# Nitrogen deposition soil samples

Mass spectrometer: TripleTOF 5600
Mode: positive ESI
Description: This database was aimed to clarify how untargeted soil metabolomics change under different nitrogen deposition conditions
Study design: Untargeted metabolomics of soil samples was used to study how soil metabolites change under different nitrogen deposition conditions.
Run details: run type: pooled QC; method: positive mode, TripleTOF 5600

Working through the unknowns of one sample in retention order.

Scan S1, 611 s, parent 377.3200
69.0716	72	C5H9+
81.0698	31	C6H9+
83.0875	29	C6H11+
155.0817	21
183.1171	25	C14H15+
237.1635	19	C18H21+
251.1797	31	C19H23+
252.1833	43
253.1982	22	C19H25+
377.3173	100	precursor
Annotation: Best ion formula, uncertain: C28H41+.

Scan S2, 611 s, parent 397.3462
81.0719	6	C6H9+
95.0867	10	C7H11+
97.1026	5	C7H13+
109.1024	8	C8H13+
121.0659	100	C8H9O+
123.1172	5	C9H15+
135.0822	6	C9H11O+
147.0808	14	C10H11O+
161.0974	8	C11H13O+
397.3485	20	precursor
Annotation: C28H45O+; most likely C28H44O as [M+H]+. No structure assigned.
Candidates for C28H44O [M+H]+, with the chance of each: CC(C)C(C)CCC(C)C1CCC2C3CCC4=CC(=O)C=CC4(C)C3CCC12C (in silico) (10%); CCC(CCC(C)C1CCC2C1CCC1C2CCC2=CC(=O)C=CC21C)C(C)C (6%); none of these (84%)

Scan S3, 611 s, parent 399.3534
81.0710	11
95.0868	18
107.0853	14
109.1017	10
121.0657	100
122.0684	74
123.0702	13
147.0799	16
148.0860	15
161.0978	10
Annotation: Best ion formula, uncertain: C28H45O+. What was isolated is the M+2 isotope of that ion.

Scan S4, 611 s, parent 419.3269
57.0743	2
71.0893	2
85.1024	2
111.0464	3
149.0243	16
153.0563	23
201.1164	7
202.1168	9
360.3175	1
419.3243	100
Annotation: Best ion formula, uncertain: C28H44NaO+. This ion alone may not settle the call.

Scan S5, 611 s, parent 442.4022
71.0877	13
81.0713	13	C6H9+
85.1037	11
121.0650	100	C8H9O+
135.0810	14	C9H11O+
147.0820	14	C10H11O+
155.0709	18
161.0951	13	C11H13O+
263.2706	13
397.3449	80	C28H45O+
Annotation: Best ion formula, uncertain: C30H52NO+. A better scan would help confirm this.

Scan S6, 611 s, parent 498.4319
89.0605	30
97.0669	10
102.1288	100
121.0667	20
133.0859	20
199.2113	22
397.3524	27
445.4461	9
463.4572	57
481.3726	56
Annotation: Small ions: 102.1288 C6H16N+, 97.0669 C6H9O+, 89.0605 C4H9O2+.

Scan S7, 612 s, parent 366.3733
69.0713	34	C5H9+
81.0714	26	C6H9+
83.0870	50	C6H11+
93.0708	29	C7H9+
95.0863	28	C7H11+
97.1022	31	C7H13+
135.1163	25	C10H15+
331.3330	33	C24H43+
349.3395	76
366.3697	100
Annotation: Composition C24H48NO+; not identified further.

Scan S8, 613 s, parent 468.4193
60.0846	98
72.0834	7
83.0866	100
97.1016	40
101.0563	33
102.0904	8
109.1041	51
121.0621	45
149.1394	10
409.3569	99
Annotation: Small ions: 149.1394 C5H17N4O+, 97.1016 C7H13+, 83.0866 C6H11+.
